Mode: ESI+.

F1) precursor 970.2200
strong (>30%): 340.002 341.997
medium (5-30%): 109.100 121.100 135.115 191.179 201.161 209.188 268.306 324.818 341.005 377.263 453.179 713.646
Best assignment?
Small ions: 135.115 C10H15+, 121.100 C9H13+, 109.100 C8H13+. No formula scored well. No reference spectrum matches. RT 1459 s.

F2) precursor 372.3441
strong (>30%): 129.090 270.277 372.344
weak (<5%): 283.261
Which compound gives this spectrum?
Assigned ions: 283.261 C18H35O2+, 270.277 C17H36NO+, 129.090 C7H13O2+. Tentative composition C22H46NO3+. RT 1479 s.

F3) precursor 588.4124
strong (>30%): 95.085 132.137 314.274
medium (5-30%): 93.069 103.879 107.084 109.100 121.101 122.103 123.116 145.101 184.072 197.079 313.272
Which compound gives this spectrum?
Small ions: 132.137 C7H18NO+, 95.085 C7H11+, 93.069 C7H9+. No formula scored well. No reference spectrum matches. RT 1480 s.

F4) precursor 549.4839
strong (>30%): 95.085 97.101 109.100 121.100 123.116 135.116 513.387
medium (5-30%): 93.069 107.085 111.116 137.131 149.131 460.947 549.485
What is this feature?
Fragment formulas: 121.100 C9H13+, 109.100 C8H13+, 95.085 C7H11+. C35H65O4+; most likely C35H66O5 as [M+H-H2O]+. No structure assigned. RT 1486 s.

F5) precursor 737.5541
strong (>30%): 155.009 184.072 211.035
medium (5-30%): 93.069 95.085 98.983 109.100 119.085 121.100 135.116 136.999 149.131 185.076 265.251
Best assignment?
Assigned ions: 184.072 C5H15NO4P+, 155.009 C3H8O5P+. A weak lead: PE-Cer 40:5;O2, C42H77N2O6P, [M+H]+. RT 1489 s.

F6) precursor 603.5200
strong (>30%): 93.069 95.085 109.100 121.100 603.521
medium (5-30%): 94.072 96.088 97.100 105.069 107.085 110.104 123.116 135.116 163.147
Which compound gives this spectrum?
Small ions: 109.100 C8H13+, 95.085 C7H11+, 93.069 C7H9+. Ranked ion formulas (unconfirmed): C41H67N2O+, score 0.12. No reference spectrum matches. RT 1498 s.

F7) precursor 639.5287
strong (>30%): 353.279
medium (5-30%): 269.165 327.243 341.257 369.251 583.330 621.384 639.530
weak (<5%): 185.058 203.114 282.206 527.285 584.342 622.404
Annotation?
The ion is C42H71O4+. A better scan would help confirm this. Some main peaks are unassigned, so the spectrum may be mixed. RT 1524 s.

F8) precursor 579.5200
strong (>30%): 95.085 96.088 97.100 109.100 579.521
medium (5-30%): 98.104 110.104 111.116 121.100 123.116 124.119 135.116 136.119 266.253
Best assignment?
Small ions: 109.100 C8H13+, 97.100 C7H13+, 95.085 C7H11+. Ranked ion formulas (unconfirmed): C39H67N2O+, score 0.09. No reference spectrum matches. RT 1528 s.

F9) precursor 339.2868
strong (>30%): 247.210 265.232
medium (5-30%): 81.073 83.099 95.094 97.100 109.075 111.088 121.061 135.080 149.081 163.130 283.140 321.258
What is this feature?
Tentative composition C21H39O3+. A better scan would help confirm this. Some main peaks are unassigned, so the spectrum may be mixed. RT 1532 s.

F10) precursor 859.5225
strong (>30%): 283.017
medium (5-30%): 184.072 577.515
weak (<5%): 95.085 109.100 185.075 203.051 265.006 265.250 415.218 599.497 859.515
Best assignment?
C43H81NaO13P+; most likely C43H81O13P as [M+Na]+. No structure assigned. RT 1539 s.

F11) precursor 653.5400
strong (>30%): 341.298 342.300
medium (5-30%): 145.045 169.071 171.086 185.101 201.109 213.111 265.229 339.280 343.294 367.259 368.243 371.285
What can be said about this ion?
Small ions: 171.086 C6H11N4O2+, 169.071 C6H9N4O2+. No formula scored well. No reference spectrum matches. RT 1541 s.

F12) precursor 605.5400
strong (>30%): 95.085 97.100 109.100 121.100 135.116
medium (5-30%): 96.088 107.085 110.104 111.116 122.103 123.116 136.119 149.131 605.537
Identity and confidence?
Small ions: 121.100 C9H13+, 109.100 C8H13+, 95.085 C7H11+. No formula scored well. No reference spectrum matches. RT 1543 s.

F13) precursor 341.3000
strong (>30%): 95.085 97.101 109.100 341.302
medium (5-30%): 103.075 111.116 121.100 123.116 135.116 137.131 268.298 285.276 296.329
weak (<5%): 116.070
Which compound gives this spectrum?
Peaks explained: 109.100 C8H13+, 97.101 C7H13+, 95.085 C7H11+. C21H41O3+; most likely C21H40O3 as [M+H]+. No structure assigned. RT 1547 s.

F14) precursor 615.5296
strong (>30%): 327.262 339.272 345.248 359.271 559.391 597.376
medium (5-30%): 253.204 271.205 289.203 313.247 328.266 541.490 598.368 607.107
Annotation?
Tentative composition C40H71O4+. A better scan would help confirm this. Some main peaks are unassigned, so the spectrum may be mixed. RT 1549 s.

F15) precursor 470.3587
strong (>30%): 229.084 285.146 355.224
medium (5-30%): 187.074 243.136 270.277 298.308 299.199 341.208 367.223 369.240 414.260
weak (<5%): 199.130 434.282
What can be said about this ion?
The ion is C30H48NO3+. A better scan would help confirm this. RT 1554 s.

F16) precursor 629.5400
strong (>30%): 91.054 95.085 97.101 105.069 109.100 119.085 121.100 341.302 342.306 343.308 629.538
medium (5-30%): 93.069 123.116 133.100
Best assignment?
Small ions: 119.085 C9H11+, 109.100 C8H13+, 95.085 C7H11+. No formula scored well. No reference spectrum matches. RT 1555 s.

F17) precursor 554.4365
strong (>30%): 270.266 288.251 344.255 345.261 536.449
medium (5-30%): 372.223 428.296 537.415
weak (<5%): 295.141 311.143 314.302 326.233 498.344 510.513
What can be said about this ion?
Tentative composition C32H60NO6+. A better scan would help confirm this. RT 1567 s.

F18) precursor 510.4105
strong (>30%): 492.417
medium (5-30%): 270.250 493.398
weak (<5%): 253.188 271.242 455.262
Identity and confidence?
Tentative composition C30H56NO5+. A better scan would help confirm this. Some main peaks are unassigned, so the spectrum may be mixed. RT 1570 s.

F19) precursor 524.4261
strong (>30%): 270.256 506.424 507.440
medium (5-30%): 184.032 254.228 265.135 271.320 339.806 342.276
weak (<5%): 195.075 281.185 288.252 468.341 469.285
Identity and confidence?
Tentative composition C31H58NO5+. A better scan would help confirm this. RT 1576 s.

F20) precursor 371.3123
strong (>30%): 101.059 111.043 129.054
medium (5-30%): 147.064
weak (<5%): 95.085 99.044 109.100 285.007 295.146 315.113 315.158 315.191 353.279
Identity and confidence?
Fragments: 147.064 C6H11O4+, 129.054 C6H9O3+, 111.043 C6H7O2+, 101.059 C5H9O2+. Likely Di(2-ethylhexyl) adipate, CCCCC(CC)COC(=O)CCCCC(=O)OCC(CC)CCCC (C22H42O4, [M+H]+). RT 1581 s.
Ranked candidates for C22H42O4 [M+H]+: Di(2-ethylhexyl) adipate, CCCCC(CC)COC(=O)CCCCC(=O)OCC(CC)CCCC, p=0.76; Dioctyl adipate, CCCCCCCCOC(=O)CCCCC(=O)OCCCCCCCC, p=0.07; not listed, p=0.17

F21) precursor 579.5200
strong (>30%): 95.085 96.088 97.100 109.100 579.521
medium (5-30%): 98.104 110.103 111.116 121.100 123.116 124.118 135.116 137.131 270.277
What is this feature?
Small ions: 109.100 C8H13+, 97.100 C7H13+, 95.085 C7H11+. Ranked ion formulas (unconfirmed): C39H67N2O+, score 0.14. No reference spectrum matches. RT 1596 s.

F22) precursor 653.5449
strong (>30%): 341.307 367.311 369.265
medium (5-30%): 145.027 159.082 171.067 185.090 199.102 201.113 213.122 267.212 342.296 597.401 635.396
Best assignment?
The ion is C43H73O4+. A better scan would help confirm this. RT 1604 s.

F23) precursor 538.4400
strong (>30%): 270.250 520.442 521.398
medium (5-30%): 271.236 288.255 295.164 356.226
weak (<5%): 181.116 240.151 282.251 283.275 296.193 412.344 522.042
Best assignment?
Tentative composition C32H60NO5+. A better scan would help confirm this. RT 1609 s.

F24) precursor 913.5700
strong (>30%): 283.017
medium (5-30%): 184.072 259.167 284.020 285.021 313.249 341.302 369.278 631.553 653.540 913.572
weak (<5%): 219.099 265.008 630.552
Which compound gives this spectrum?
Fragments: 341.302 C21H41O3+, 313.249 C20H34NaO+, 283.017 C6H13NaO9P+, 259.167 C17H23O2+. C47H87NaO13P+; most likely C47H87O13P as [M+Na]+. No structure assigned. RT 1634 s.

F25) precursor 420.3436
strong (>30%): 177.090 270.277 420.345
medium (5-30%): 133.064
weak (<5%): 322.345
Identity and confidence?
Tentative composition C26H46NO3+. Class: Benzene and substituted derivatives. RT 1640 s.

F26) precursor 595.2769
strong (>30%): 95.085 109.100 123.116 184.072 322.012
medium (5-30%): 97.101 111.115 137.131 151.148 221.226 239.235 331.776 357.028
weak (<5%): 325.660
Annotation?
Small ions: 123.116 C9H15+, 109.100 C8H13+, 95.085 C7H11+. No formula scored well. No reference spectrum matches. RT 1651 s.

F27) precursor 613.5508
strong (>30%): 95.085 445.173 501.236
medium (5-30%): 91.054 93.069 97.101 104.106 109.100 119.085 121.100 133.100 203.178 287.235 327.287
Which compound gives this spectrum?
Assigned ions: 119.085 C9H11+, 95.085 C7H11+. Tentative composition C41H73O3+. RT 1652 s.
Ranked candidates for C41H72O3 [M+H]+: CCCCCC=CCC=CCC=CCC=CCCCC(=O)OC(=O)CCCCCCCCCCCCCCCCCCCC (in silico), p=0.09; CCCCCC=CCC=CCC=CCC=CCCCC(=O)OCC(=O)CCCCCCCCCCCCCCCCCCC (in silico), p=0.03; CCCCCC=CCC=CCC=CCC=CCCCC(=O)OCCCCCCCCCCCCCCCCCCCCC=O (in silico), p=0.03; not listed, p=0.85

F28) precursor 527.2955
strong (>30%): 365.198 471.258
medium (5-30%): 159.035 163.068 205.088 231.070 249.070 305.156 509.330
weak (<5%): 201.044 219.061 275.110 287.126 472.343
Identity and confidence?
Tentative composition C31H43O7+. A better scan would help confirm this. RT 1655 s.

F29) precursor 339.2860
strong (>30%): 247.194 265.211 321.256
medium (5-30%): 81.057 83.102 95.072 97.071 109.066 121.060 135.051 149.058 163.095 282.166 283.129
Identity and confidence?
The ion is C21H39O3+. A better scan would help confirm this. Some main peaks are unassigned, so the spectrum may be mixed. RT 1658 s.

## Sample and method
Species: Homo sapiens
Acquired on: LTQ Orbitrap Velos
Preparation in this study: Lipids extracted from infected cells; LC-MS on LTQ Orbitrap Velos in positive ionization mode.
Dose: MOI 5
Strain: 2B4
Method: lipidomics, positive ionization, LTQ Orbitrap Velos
Material: cells
Treatment: icSARS-CoV infection
Time: 60 h post-infection
Data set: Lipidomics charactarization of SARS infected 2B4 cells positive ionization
